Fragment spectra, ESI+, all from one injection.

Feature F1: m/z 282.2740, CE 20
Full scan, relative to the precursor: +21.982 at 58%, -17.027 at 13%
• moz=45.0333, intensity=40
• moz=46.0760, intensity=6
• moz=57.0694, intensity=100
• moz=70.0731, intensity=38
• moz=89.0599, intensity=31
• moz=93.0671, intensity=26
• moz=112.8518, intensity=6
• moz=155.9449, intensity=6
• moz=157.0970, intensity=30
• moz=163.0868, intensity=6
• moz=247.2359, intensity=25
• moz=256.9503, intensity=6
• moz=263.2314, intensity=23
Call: Tentative composition C18H36NO+. This scan alone may not settle the call. RT = 24.7 min

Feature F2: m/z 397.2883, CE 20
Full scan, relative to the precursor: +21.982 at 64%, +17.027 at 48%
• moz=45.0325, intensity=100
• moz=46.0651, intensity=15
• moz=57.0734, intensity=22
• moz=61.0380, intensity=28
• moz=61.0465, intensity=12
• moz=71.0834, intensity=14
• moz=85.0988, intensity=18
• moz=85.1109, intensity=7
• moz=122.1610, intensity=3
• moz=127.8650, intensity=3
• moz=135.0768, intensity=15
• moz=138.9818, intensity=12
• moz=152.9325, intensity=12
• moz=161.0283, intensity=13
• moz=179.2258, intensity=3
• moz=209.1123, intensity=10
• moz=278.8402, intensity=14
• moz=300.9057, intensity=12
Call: By mass alone: 85.0988 C6H13+, 71.0834 C5H11+, 46.0651 C2H8N+, 45.0325 C2H5O+. RT = 24.7 min

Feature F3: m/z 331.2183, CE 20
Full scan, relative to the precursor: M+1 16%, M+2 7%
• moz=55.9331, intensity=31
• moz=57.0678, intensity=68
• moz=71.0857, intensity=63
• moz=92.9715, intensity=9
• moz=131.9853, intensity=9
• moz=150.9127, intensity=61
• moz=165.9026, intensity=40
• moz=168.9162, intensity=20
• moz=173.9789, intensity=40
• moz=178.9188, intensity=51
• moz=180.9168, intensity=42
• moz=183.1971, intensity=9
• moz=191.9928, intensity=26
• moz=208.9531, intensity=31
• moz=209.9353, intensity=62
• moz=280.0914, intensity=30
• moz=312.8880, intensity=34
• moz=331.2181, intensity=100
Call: By mass alone: 71.0857 C5H11+, 57.0678 C4H9+. RT = 24.8 min

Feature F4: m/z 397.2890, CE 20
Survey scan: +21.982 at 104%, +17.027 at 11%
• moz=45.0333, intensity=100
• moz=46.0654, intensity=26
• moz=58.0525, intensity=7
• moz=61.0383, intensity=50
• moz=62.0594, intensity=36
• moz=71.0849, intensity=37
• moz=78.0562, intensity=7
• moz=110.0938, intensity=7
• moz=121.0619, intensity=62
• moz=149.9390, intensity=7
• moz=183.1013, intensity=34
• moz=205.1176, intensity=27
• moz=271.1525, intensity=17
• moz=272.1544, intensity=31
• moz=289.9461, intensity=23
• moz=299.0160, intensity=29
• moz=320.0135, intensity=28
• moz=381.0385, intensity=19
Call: By mass alone: 78.0562 C2H8NO2+, 71.0849 C5H11+, 62.0594 C2H8NO+, 46.0654 C2H8N+, 45.0333 C2H5O+. RT = 24.8 min

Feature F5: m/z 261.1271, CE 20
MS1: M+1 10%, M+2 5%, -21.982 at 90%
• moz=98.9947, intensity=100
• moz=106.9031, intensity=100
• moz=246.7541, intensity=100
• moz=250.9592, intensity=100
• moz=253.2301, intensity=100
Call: Tentative composition C10H22NaO6+. Another ion of the same compound would help confirm this. Some main peaks are unassigned, so the spectrum may be mixed. RT = 24.8 min

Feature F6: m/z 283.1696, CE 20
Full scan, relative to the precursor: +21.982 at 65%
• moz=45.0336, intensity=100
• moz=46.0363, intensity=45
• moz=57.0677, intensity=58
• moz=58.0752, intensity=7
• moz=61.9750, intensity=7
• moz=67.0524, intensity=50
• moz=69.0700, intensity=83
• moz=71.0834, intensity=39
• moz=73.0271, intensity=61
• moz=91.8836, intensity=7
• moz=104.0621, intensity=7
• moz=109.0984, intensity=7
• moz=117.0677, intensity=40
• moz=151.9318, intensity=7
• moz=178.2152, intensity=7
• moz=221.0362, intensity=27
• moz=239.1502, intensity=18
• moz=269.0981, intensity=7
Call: Formula candidates: C19H23O2+ 0.55. Top candidate: [M+H]+ of C19H22O2. If C19H23O2+: peaks explained: 117.0677 C9H9+, 73.0271 C3H5O2+, 71.0834 C5H11+, 69.0700 C5H9+, 67.0524 C5H7+, 57.0677 C4H9+, 45.0336 C2H5O+. RT = 24.8 min

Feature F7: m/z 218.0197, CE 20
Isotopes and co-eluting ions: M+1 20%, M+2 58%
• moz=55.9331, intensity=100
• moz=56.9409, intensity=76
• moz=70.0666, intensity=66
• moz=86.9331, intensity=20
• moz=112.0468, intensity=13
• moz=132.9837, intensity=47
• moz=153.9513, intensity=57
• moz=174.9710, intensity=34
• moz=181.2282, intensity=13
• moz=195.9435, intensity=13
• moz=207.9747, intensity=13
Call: Likely inorganic or metal-containing ion. Estimated probability 0.65. RT = 24.8 min

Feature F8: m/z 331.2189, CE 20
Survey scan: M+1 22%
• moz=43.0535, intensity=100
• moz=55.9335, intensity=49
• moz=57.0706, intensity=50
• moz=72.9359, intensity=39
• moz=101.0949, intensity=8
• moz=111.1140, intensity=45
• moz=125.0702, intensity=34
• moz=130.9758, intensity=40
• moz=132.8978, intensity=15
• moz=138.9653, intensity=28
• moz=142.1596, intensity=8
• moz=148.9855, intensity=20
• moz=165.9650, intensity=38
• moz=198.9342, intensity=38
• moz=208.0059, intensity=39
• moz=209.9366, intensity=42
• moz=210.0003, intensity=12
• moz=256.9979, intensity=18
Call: By mass alone: 142.1596 C9H20N+, 57.0706 C4H9+, 43.0535 C3H7+. RT = 24.8 min

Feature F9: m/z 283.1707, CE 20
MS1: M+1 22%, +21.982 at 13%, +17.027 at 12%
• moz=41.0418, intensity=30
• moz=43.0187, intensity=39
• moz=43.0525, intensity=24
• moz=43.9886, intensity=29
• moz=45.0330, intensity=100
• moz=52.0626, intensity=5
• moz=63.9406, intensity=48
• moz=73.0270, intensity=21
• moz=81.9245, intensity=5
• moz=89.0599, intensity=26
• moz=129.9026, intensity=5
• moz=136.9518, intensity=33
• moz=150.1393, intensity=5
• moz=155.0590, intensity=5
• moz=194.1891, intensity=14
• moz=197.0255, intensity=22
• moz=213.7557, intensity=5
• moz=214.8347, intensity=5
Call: Likely formula C12H26O7 ([M+H]+, ion C12H27O7+). This scan alone may not settle the call. Estimated probability 0.86. RT = 24.8 min.
Annotated peaks: 89.0599 C4H9O2+; 73.0270 C3H5O2+; 45.0330 C2H5O+; 43.0525 C3H7+; 43.0187 C2H3O+
Possible structures for C12H26O7 [M+H]+ (probability): Hexaethylene glycol, OCCOCCOCCOCCOCCOCCO: 23%; other: 77%

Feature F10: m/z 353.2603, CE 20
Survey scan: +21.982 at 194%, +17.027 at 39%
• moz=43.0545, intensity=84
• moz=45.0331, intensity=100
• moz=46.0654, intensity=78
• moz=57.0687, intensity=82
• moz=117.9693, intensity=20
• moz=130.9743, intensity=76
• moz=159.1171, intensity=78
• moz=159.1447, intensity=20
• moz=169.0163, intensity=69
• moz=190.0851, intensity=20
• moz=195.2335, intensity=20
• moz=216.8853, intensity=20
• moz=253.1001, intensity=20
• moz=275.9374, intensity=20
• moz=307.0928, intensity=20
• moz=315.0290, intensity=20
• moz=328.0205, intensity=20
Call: By mass alone: 57.0687 C4H9+, 46.0654 C2H8N+, 45.0331 C2H5O+, 43.0545 C3H7+. Formula candidates: C20H37N2OS+ 0.12. RT = 24.8 min

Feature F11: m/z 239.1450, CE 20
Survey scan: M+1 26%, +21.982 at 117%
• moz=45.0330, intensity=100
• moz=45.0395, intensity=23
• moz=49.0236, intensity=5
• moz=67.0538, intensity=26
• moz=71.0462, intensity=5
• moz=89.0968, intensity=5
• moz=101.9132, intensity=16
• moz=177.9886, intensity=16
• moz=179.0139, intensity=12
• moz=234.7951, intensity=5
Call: Likely formula C10H22O6 ([M+H]+, ion C10H23O6+). Class: Organooxygen compounds. This scan alone may not settle the call. Estimated probability 0.91. RT = 24.8 min.
Annotated peaks: 89.0968 C5H13O+; 67.0538 C5H7+; 45.0330 C2H5O+
Possible structures for C10H22O6 [M+H]+ (probability): pentaethylene glycol, OCCOCCOCCOCCOCCO: 11%; other: 89%

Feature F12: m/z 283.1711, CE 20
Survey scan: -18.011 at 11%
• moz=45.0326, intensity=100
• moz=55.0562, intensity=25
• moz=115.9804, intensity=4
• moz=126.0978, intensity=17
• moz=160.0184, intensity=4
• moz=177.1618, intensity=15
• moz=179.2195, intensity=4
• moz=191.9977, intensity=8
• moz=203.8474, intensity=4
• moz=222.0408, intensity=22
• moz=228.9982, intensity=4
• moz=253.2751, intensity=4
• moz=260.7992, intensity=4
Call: Likely formula C12H26O7 ([M+H]+, ion C12H27O7+). This scan alone may not settle the call. Estimated probability 0.83. RT = 24.8 min.
Annotated peaks: 45.0326 C2H5O+
Possible structures for C12H26O7 [M+H]+ (probability): Hexaethylene glycol, OCCOCCOCCOCCOCCOCCO: 23%; other: 77%

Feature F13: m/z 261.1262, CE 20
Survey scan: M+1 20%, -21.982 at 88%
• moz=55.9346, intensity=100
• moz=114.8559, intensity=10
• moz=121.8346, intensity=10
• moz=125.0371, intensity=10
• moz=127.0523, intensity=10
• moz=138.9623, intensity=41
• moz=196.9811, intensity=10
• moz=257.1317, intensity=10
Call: Tentative composition C10H22NaO6+. Another ion of the same compound would help confirm this. Some main peaks are unassigned, so the spectrum may be mixed. RT = 24.8 min

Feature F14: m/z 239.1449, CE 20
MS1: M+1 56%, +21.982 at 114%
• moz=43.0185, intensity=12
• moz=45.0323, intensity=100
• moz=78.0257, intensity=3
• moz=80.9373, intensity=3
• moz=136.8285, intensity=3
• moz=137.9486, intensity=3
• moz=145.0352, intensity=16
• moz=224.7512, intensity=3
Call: By mass alone: 45.0323 C2H5O+, 43.0185 C2H3O+. RT = 24.8 min

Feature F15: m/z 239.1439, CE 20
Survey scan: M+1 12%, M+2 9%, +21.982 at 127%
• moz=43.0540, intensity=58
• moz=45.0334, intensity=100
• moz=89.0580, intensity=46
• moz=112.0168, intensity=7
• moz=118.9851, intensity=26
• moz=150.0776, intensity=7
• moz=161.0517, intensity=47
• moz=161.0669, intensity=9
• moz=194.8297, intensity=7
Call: By mass alone: 45.0334 C2H5O+, 43.0540 C3H7+. RT = 24.8 min

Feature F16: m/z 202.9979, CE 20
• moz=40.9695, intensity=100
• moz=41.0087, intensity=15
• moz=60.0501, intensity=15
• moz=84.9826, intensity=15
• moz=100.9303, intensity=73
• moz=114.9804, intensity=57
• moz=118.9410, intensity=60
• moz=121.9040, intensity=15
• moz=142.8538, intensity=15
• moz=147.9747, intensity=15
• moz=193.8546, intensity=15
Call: Likely inorganic or metal-containing ion. Estimated probability 0.65. RT = 24.8 min

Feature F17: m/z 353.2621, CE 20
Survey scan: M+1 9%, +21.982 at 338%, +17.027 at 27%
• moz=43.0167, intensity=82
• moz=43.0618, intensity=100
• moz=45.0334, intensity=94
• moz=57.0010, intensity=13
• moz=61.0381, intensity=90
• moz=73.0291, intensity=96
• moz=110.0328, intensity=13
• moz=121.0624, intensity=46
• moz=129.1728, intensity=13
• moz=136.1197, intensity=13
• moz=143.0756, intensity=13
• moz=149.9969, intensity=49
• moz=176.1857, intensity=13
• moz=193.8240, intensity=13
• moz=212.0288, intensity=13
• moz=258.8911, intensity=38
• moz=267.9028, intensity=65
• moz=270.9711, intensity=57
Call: By mass alone: 73.0291 C3H5O2+, 45.0334 C2H5O+, 43.0167 C2H3O+. RT = 24.8 min

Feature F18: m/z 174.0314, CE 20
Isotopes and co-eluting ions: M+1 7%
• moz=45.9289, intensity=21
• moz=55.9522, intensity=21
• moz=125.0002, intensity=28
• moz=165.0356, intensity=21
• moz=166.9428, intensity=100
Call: Likely inorganic or metal-containing ion. Estimated probability 0.65. RT = 24.8 min

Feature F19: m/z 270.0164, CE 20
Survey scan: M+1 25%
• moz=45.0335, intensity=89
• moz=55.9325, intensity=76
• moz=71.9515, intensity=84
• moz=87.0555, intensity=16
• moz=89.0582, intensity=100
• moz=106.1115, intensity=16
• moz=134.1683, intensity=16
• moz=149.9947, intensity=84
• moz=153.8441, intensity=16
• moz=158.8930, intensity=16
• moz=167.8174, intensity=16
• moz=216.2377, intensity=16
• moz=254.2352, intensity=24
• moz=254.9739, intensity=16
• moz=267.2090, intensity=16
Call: By mass alone: 45.0335 C2H5O+. RT = 24.8 min

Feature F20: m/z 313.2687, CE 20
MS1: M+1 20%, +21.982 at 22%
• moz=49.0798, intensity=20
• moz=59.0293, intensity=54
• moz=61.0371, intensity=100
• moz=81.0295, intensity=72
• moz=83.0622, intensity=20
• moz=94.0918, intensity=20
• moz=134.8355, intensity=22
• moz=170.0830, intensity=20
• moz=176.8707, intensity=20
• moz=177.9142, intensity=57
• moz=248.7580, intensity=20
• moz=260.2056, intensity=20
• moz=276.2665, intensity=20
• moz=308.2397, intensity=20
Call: Tentative composition C19H37O3+. This scan alone may not settle the call. Some main peaks are unassigned, so the spectrum may be mixed. RT = 24.8 min

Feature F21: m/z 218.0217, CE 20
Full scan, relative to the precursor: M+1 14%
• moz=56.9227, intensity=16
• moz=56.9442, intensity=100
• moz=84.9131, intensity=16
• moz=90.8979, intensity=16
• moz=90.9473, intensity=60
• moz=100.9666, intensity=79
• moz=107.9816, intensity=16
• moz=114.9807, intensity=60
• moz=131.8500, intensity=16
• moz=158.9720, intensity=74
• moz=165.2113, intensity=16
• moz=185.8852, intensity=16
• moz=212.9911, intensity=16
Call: Likely inorganic or metal-containing ion. Estimated probability 0.65. RT = 24.8 min

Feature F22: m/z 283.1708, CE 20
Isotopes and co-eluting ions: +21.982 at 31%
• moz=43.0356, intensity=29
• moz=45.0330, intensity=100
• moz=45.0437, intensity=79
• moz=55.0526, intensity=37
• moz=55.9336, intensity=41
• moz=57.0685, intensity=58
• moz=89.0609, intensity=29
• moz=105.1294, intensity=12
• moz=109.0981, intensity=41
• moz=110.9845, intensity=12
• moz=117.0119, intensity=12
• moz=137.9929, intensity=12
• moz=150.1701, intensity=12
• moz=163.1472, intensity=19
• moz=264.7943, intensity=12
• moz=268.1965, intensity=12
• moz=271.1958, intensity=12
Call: By mass alone: 89.0609 C4H9O2+, 57.0685 C4H9+, 55.0526 C4H7+, 45.0330 C2H5O+. RT = 24.8 min

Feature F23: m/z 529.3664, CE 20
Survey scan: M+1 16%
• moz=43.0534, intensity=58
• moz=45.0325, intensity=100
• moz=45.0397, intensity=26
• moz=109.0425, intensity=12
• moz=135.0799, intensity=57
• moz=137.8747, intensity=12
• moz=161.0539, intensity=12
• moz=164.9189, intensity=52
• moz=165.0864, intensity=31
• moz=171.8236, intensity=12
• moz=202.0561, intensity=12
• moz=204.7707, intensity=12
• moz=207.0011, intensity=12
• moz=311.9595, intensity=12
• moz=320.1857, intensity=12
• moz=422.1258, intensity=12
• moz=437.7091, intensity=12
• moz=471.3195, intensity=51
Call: By mass alone: 45.0325 C2H5O+, 43.0534 C3H7+. RT = 24.8 min

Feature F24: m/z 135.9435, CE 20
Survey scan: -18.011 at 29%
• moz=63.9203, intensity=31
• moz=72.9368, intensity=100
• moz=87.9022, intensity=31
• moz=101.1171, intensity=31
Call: Likely inorganic or metal-containing ion. Estimated probability 0.65. RT = 24.8 min

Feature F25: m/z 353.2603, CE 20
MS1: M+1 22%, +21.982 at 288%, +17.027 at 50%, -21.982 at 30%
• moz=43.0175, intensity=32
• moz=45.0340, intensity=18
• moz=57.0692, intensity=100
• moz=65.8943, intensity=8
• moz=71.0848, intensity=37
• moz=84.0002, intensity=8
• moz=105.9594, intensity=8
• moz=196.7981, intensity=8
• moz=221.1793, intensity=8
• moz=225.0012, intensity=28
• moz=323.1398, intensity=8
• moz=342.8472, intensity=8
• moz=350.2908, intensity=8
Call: By mass alone: 71.0848 C5H11+, 57.0692 C4H9+, 45.0340 C2H5O+, 43.0175 C2H3O+. RT = 24.8 min

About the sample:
Organism or sample type: Homo sapiens
Instrument: Bruker TIMS tof MS
Study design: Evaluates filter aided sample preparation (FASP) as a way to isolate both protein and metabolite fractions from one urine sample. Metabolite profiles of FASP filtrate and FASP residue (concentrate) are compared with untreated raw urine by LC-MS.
Run details: material: urine; extract: untreated raw urine; sample source: Urine; chromatography: Reversed phase; Bruker Intensity Solo 1.8 C18-2 (2.1 × 100 mm 1.8 μm 90 Å); factor: Metabolite peak Area
Dataset: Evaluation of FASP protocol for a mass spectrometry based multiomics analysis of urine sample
